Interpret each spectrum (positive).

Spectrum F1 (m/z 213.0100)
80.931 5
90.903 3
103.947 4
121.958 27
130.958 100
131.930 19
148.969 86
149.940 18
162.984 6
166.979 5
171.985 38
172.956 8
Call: Reads as inorganic or metal-containing ion. RT = 6.0 min

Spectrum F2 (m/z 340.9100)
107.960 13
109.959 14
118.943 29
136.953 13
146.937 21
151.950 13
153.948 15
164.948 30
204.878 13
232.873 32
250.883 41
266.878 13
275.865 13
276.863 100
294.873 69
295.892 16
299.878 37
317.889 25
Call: Reads as inorganic or metal-containing ion. RT = 6.0 min

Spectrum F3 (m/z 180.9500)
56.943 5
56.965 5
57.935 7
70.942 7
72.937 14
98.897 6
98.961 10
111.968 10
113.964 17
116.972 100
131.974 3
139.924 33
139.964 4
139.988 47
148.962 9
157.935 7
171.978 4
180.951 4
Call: Reads as inorganic or metal-containing ion. RT = 6.0 min

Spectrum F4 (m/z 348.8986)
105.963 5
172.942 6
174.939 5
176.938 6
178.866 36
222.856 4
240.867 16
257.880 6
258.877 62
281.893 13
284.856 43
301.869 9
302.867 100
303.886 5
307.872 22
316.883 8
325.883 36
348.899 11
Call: Reads as inorganic or metal-containing ion. RT = 6.0 min

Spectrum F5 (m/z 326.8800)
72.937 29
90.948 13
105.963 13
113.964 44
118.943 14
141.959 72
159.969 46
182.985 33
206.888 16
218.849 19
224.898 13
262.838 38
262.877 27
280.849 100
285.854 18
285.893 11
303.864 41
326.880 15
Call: Reads as inorganic or metal-containing ion. RT = 6.0 min

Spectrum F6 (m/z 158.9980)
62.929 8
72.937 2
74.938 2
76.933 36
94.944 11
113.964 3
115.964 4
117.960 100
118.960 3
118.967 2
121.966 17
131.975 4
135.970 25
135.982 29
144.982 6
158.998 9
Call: Reads as inorganic or metal-containing ion. RT = 6.0 min

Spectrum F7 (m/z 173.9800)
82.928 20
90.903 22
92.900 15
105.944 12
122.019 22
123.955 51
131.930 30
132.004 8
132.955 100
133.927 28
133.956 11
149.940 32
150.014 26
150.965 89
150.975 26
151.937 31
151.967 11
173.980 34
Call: Reads as inorganic or metal-containing ion. RT = 6.0 min

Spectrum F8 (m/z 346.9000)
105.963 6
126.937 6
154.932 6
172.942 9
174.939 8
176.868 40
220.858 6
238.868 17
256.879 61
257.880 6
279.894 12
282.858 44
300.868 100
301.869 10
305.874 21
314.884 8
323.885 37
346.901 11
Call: Reads as inorganic or metal-containing ion. RT = 6.0 min

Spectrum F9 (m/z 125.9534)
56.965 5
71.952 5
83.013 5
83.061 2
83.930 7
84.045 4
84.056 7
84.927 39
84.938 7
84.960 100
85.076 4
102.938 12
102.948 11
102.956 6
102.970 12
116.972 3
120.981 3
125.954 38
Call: Reads as inorganic or metal-containing ion. RT = 6.0 min

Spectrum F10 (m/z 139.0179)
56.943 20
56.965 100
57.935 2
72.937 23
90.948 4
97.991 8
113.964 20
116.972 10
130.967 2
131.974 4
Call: Reads as inorganic or metal-containing ion. RT = 6.2 min

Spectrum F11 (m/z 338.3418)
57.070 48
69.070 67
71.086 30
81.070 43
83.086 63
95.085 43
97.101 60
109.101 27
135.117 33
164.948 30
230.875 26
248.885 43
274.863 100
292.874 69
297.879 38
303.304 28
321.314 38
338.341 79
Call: Ion formula C22H44NO+; adduct and structure open. RT = 6.2 min.
Peak formulas, by exact mass: m/z 57.070 C4H9+; m/z 69.070 C5H9+; m/z 71.086 C5H11+; m/z 81.070 C6H9+; m/z 83.086 C6H11+; m/z 95.085 C7H11+; m/z 97.101 C7H13+; m/z 109.101 C8H13+; m/z 135.117 C10H15+; m/z 303.304 C22H39+ loss of H2O + NH3; m/z 338.341 C22H44NO+ (precursor)

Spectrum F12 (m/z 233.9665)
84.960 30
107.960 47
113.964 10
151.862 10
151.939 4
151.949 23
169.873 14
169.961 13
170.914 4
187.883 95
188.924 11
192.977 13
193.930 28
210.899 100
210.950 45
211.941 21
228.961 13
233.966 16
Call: Reads as inorganic or metal-containing ion. RT = 6.4 min

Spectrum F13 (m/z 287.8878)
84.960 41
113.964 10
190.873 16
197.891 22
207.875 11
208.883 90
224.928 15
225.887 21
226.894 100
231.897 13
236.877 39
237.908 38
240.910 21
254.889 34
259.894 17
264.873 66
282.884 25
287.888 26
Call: Reads as inorganic or metal-containing ion. RT = 6.5 min

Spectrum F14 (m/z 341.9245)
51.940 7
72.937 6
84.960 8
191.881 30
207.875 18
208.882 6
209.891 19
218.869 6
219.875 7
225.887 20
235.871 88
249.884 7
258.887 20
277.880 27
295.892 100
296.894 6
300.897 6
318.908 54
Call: Reads as inorganic or metal-containing ion. RT = 6.5 min

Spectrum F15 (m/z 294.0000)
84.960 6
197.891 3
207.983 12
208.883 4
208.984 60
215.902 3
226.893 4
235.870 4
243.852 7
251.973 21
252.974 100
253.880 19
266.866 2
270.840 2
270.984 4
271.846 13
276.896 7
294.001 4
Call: Reads as inorganic or metal-containing ion. RT = 6.5 min

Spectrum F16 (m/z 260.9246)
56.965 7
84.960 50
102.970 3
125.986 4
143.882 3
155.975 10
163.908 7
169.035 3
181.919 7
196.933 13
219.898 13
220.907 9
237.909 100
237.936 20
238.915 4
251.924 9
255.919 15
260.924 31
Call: Reads as inorganic or metal-containing ion. RT = 6.5 min

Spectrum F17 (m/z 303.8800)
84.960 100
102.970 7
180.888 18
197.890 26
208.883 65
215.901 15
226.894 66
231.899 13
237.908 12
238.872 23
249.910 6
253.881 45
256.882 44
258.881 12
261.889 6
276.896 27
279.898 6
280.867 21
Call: Reads as inorganic or metal-containing ion. RT = 6.5 min

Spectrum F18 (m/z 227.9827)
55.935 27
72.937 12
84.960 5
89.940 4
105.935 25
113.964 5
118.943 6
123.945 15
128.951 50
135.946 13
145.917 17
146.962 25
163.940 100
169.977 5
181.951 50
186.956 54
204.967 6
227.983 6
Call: Reads as inorganic or metal-containing ion. RT = 6.6 min

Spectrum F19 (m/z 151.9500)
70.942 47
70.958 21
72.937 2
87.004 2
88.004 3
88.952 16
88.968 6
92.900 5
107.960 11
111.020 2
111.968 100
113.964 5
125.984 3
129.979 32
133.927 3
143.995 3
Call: Reads as inorganic or metal-containing ion. RT = 6.6 min

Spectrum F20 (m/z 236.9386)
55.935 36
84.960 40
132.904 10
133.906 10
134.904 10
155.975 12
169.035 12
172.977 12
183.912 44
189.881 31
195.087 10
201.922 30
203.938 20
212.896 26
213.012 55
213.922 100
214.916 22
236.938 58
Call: Reads as inorganic or metal-containing ion. RT = 6.7 min

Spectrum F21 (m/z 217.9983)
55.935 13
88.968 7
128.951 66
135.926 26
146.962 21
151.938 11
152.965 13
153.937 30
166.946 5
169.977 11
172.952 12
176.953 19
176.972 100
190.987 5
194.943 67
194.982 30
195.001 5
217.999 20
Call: Reads as inorganic or metal-containing ion. RT = 6.7 min

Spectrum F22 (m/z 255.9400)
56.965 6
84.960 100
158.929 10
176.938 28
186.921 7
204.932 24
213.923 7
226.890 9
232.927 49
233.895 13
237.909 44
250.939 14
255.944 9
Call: Reads as inorganic or metal-containing ion. RT = 6.7 min

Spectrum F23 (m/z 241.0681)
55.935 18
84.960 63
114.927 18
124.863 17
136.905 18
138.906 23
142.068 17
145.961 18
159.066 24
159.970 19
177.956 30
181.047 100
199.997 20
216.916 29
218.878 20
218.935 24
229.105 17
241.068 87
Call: Tentatively triacetin, CC(=O)OCC(COC(C)=O)OC(C)=O or a related isomer (C9H14O6, [M+Na]+). RT = 6.7 min

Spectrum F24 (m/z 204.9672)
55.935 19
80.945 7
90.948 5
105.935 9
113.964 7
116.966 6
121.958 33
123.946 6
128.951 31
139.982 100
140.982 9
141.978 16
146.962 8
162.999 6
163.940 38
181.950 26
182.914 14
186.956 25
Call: Reads as inorganic or metal-containing ion. RT = 6.8 min

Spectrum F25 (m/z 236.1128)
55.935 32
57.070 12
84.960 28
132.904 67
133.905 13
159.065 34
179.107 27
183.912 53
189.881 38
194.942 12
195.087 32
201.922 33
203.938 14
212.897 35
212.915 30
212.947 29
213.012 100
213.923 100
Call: Ion formula C9H18NO6+; adduct and structure open. Much of the strong signal is not assigned to this ion. RT = 6.8 min

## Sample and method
Mass spectrometer: Q Exactive
Study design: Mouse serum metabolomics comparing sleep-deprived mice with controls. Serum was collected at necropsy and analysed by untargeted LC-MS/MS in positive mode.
Run type: blank
Method: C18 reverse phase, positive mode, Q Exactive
Project: ONR Primary - plasma
